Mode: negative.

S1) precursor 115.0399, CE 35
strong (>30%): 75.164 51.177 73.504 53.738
Composition C5H7O3-; not identified further. This scan alone may not settle the call. Some main peaks are unassigned, so the spectrum may be mixed. The spectrum may be mixed. Elutes at 15.5 min.

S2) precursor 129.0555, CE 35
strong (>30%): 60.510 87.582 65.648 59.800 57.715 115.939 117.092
Best ion formula, uncertain: C6H9O3-. This scan alone may not settle the call. Some main peaks are unassigned, so the spectrum may be mixed. Elutes at 15.5 min.

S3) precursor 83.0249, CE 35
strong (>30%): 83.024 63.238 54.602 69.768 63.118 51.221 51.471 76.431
Best ion formula, uncertain: C3H3N2O-. This scan alone may not settle the call. Some main peaks are unassigned, so the spectrum may be mixed. Elutes at 15.6 min.

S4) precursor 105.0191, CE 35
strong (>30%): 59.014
Composition C3H5O4-; not identified further. This scan alone may not settle the call. Elutes at 15.6 min.
Peak assignments: 59.014: C2H3O2- (loss of CH2O2)

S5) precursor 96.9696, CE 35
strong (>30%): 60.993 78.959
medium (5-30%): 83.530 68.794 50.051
Likely formula CH3ClO3 ([M-H]-, ion CH2ClO3-). This scan alone may not settle the call. Elutes at 15.6 min.
Candidates, with the chance of each: chloromethanetriol, OC(O)(O)Cl as [M-H]-, p=0.23; Carbonic acid, O=C(O)O as [M+Cl]-, p=0.06; not listed, p=0.71
Peak assignments: 78.959: CClO2- (loss of H2O); 60.993: CHO3- (loss of HCl)

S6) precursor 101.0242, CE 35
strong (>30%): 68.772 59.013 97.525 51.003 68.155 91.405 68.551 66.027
Composition C4H5O3-; not identified further. This scan alone may not settle the call. Some main peaks are unassigned, so the spectrum may be mixed. Elutes at 15.6 min.

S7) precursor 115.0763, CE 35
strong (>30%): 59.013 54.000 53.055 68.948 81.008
Composition C6H11O2-; not identified further. This scan alone may not settle the call. Some main peaks are unassigned, so the spectrum may be mixed. The spectrum may be mixed. Elutes at 15.6 min.

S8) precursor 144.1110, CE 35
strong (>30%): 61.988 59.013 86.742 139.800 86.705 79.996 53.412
Best ion formula, uncertain: C8H15O2-. The selected precursor is its M+1 isotope peak. Elutes at 15.6 min.

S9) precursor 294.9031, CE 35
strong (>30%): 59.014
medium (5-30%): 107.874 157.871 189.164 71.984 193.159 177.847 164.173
Probably not a sample metabolite as such: salt cluster ion, C4H6O8ClK2-. This scan alone may not settle the call. Elutes at 15.6 min.

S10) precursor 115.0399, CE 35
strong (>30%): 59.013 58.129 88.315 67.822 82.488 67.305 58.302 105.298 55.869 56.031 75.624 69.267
Composition C5H7O3-; not identified further. This scan alone may not settle the call. Some main peaks are unassigned, so the spectrum may be mixed. The spectrum may be mixed. Elutes at 15.6 min.

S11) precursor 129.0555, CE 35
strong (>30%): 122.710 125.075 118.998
Composition C6H9O3-; not identified further. This scan alone may not settle the call. Some main peaks are unassigned, so the spectrum may be mixed. Elutes at 15.6 min.

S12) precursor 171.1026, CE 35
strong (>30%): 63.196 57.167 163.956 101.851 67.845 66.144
Best ion formula, uncertain: C9H15O3-. This scan alone may not settle the call. Some main peaks are unassigned, so the spectrum may be mixed. Elutes at 15.6 min.

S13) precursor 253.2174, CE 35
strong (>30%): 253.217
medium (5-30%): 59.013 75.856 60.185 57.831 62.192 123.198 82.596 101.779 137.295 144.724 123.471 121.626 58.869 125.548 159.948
Best ion formula, uncertain: C16H29O2-. This scan alone may not settle the call. Elutes at 15.6 min.

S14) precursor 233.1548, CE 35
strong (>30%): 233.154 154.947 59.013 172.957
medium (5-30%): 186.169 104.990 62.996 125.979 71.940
Best ion formula, uncertain: C15H21O2-. This scan alone may not settle the call. Some main peaks are unassigned, so the spectrum may be mixed. Elutes at 15.6 min.

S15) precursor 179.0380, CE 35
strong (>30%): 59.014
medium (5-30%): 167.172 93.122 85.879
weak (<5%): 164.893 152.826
Ranked ion formulas (unconfirmed): C6H11O4S- (score 0.34, explains 47%). The spectrum may be mixed. Elutes at 15.6 min.

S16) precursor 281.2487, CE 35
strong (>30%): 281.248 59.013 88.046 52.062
Best ion formula, uncertain: C18H33O2-. Elutes at 15.6 min.

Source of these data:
Sample origin: Vibrio cholerae
MS platform: Thermo Fusion Orbitrap
Study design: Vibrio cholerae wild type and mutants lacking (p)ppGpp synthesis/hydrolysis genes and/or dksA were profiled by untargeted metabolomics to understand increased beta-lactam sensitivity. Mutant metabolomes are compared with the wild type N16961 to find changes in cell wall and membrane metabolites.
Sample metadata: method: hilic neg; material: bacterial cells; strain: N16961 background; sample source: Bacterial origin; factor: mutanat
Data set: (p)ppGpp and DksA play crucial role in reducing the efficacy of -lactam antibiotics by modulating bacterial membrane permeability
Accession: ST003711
